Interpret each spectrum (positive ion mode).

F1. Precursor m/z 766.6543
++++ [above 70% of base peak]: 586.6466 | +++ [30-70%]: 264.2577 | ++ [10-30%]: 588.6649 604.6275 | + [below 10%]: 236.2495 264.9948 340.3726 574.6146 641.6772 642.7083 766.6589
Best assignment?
Composition C46H88NO7+; not identified further. This scan alone may not settle the call. RT 1422 s.

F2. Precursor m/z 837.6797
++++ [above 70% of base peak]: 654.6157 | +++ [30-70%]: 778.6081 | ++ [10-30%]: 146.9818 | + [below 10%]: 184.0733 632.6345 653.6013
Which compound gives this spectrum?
Probably SM 42:1;O2, C47H95N2O6P, as [M+Na]+. RT 1426 s.
Peak assignments: m/z 146.9818 C2H5NaO4P+; m/z 632.6345 C42H82NO2+; m/z 778.6081 C44H86NNaO6P+ (loss of C3H9N)

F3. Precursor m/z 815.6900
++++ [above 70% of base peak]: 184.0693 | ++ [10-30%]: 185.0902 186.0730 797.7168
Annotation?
Tentative composition C47H94N2O6P+. The selected precursor is its M+2 isotope peak. RT 1403 s.

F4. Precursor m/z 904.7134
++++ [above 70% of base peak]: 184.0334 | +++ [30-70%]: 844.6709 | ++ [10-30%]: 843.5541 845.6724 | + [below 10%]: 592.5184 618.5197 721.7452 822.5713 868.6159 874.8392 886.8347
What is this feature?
Tentative composition C54H99NO7P+. This scan alone may not settle the call. RT 1446 s.

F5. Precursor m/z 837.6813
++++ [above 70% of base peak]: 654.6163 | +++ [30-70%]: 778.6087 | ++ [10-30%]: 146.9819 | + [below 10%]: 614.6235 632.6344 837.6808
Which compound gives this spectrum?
Probably SM 42:1;O2, C47H95N2O6P, as [M+Na]+. RT 1449 s.
Peak assignments: m/z 146.9819 C2H5NaO4P+; m/z 778.6087 C44H86NNaO6P+ (loss of C3H9N); m/z 837.6808 C47H95N2NaO6P+ precursor

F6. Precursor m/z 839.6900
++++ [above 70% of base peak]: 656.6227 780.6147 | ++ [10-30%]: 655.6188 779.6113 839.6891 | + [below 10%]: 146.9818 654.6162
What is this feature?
Tentative composition C47H95N2NaO6P+. The selected precursor is its M+2 isotope peak. RT 1463 s.

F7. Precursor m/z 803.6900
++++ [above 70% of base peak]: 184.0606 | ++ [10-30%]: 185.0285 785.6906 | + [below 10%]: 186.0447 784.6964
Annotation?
Tentative composition C46H94N2O6P+. The selected precursor is its M+2 isotope peak. RT 1436 s.

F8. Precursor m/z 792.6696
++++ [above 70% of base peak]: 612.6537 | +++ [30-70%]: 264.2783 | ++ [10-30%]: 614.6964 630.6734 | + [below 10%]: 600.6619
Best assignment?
Composition C48H90NO7+; not identified further. This scan alone may not settle the call. RT 1410 s.

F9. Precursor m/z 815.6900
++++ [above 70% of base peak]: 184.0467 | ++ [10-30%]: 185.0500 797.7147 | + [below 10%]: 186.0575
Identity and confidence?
Tentative composition C47H94N2O6P+. The selected precursor is its M+2 isotope peak. RT 1412 s.

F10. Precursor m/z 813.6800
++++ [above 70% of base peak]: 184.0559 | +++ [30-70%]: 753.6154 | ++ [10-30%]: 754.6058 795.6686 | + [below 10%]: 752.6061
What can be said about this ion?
Tentative composition C47H94N2O6P+. This scan alone may not settle the call. Much of the strong signal is not assigned to this ion. RT 1423 s.

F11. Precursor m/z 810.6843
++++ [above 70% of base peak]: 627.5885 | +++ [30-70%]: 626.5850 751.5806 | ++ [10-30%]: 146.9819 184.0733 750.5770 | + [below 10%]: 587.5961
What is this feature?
Tentative composition C48H92NO8+. RT 1410 s.

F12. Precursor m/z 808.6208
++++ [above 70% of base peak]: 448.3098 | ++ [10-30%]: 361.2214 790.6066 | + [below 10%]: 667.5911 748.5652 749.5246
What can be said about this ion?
Composition C47H87NO7P+; not identified further. This scan alone may not settle the call. RT 1447 s.
Peak assignments: m/z 448.3098 C27H45O3P+•

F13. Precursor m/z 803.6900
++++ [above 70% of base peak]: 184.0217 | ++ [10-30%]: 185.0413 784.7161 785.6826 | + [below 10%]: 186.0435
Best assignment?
Tentative composition C46H94N2O6P+. The selected precursor is its M+2 isotope peak. RT 1428 s.

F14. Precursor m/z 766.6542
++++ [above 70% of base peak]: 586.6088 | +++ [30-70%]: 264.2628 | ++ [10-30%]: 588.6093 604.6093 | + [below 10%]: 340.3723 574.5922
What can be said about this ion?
Composition C46H88NO7+; not identified further. This scan alone may not settle the call. RT 1412 s.

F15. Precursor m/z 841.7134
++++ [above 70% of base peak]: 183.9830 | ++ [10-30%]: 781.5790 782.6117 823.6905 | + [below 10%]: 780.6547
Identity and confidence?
Tentative composition C49H98N2O6P+. This scan alone may not settle the call. Much of the strong signal is not assigned to this ion. RT 1460 s.

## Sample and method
Organism: Homo sapiens
MS platform: LTQ Velos ETD
Clinical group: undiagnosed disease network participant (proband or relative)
Material: blood plasma
Method: LC-MS/MS lipidomics positive mode
Project: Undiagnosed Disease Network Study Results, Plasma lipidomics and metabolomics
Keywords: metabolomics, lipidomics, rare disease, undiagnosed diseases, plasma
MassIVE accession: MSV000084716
